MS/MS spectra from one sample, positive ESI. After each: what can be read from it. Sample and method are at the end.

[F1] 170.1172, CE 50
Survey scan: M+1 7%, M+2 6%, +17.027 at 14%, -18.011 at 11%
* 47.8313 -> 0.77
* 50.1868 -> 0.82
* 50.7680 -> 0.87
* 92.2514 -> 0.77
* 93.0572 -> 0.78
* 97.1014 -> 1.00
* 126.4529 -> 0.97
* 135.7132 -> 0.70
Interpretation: The ion is C9H16NO2+. Much of the strong signal is not assigned to this ion. RT 202 s.

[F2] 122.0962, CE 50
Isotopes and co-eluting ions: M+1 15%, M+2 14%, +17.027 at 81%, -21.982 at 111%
* 51.0105 -> 0.06 = C3HN+•
* 81.1904 -> 0.05
* 122.0962 -> 1.00 = C8H12N+ (precursor)
Interpretation: Tentative composition C8H12N+. This scan alone may not settle the call. RT 202 s.

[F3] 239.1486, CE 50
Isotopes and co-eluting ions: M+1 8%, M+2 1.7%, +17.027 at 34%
* 89.0597 -> 1.00 = C4H9O2+
* 89.5055 -> 0.12
* 94.7680 -> 0.13
* 95.2337 -> 0.12
* 121.0470 -> 0.11
* 133.0857 -> 0.18 = C6H13O3+
Interpretation: C10H23O6+; most likely C10H22O6 as [M+H]+. No structure assigned. RT 203 s.
Possible structures for C10H22O6 [M+H]+ (probability): pentaethylene glycol, OCCOCCOCCOCCOCCO (50%); something else (50%)

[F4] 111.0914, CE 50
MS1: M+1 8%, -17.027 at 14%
* 40.3899 -> 0.03
* 41.6901 -> 0.03
* 42.3249 -> 0.03
* 49.4259 -> 0.03
* 70.0652 -> 0.19 = C4H8N+ (loss of C2H3N)
* 92.4260 -> 0.03
* 111.0916 -> 1.00 = C6H11N2+ (precursor)
Interpretation: The ion is C6H11N2+. This scan alone may not settle the call. RT 203 s.

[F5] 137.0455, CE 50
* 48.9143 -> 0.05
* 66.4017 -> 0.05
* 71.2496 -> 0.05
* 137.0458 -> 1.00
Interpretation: The ion is C5H5N4O+. This scan alone may not settle the call. RT 203 s.

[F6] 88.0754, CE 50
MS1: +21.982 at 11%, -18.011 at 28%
* 40.6232 -> 0.10
* 46.8902 -> 0.11
* 70.0651 -> 0.38 = C4H8N+ (loss of H2O)
* 81.1830 -> 0.11
* 88.0755 -> 1.00 = C4H10NO+ (precursor)
Interpretation: The ion is C4H10NO+. This scan alone may not settle the call. RT 203 s.
Possible structures for C4H9NO [M+H]+ (probability): 2-(1-Aziridinyl)ethanol, OCCN1CC1 (9%); (1-methylaziridin-2-yl)methanol, CN1CC1CO (5%); 1-(methylamino)prop-2-en-1-ol, C=CC(O)NC (4%); 2-aminobut-3-en-2-ol, C=CC(C)(N)O (3%); something else (79%)

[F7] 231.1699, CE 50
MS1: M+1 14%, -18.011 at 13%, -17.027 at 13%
* 70.7118 -> 0.12
* 70.7826 -> 0.12
* 72.0807 -> 1.00 = C4H10N+
* 78.6447 -> 0.12
Interpretation: C11H23N2O3+; most likely C11H22N2O3 as [M+H]+. No structure assigned. Class: Carboxylic acids and derivatives. This scan alone may not settle the call. RT 203 s.
Possible structures for C11H22N2O3 [M+H]+ (probability): Valylleucine, CC(C)CC(NC(=O)C(N)C(C)C)C(=O)O (7%); ValylIsoleucine, CCC(C)C(NC(=O)C(N)C(C)C)C(=O)O (4%); something else (89%)

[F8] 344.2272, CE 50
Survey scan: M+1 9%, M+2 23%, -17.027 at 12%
* 89.0599 -> 1.00 = C4H9O2+ from *CCOCCO
* 108.7670 -> 0.76
Interpretation: [M+NH4]+ of C14H30O8, probably heptaethylene glycol, OCCOCCOCCOCCOCCOCCOCCO. This scan alone may not settle the call. RT 203 s.
Possible structures for C14H30O8 [M+NH4]+ (probability): heptaethylene glycol, OCCOCCOCCOCCOCCOCCOCCO (88%); something else (12%)

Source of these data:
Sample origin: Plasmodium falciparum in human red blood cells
MS platform: Thermo Orbitrap Exploris 240
Material: red blood cells
Treatment: vehicle (DMSO)
Time: 8 h
Strain: PfD7-GFP
Health: infected
This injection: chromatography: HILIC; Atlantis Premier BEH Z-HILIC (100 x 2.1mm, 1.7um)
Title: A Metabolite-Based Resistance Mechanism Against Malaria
